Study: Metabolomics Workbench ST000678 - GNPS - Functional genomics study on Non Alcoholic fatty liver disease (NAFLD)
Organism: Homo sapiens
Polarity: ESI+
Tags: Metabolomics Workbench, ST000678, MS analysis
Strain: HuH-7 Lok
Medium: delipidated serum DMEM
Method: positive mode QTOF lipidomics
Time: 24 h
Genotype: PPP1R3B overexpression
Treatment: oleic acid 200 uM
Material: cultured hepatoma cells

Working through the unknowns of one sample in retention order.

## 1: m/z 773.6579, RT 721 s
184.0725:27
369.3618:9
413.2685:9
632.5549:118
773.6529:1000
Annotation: Best ion formula, uncertain: C44H90N2O6P+. This scan alone may not settle the call.

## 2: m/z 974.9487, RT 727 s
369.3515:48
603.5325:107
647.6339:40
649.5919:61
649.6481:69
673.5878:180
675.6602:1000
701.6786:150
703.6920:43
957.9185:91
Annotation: Best ion formula, uncertain: C63H124NO5+.
Annotated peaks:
- 369.3515 C27H45+
- 647.6339 C43H83O3+
- 649.6481 C43H85O3+
- 675.6602 C45H87O3+
- 701.6786 C47H89O3+
- 703.6920 C47H91O3+
- 957.9185 C63H121O5+ (NH3 lost)

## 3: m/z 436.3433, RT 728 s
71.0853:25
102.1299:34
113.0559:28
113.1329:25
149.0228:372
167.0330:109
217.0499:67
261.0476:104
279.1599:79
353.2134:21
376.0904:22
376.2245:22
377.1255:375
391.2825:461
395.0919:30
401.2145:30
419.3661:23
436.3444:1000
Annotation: Ion C26H46NO4+, likely [M+NH4]+ of C26H42O4; structure open. Class: Benzene and substituted derivatives. This scan alone may not settle the call.
Annotated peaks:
- 71.0853 C5H11+
- 113.1329 C8H17+
- 149.0228 C8H5O3+
- 167.0330 C8H7O4+
- 279.1599 C16H23O4+
- 391.2825 C24H39O4+ (C2H7N lost)
- 436.3444 C26H46NO4+ (precursor)
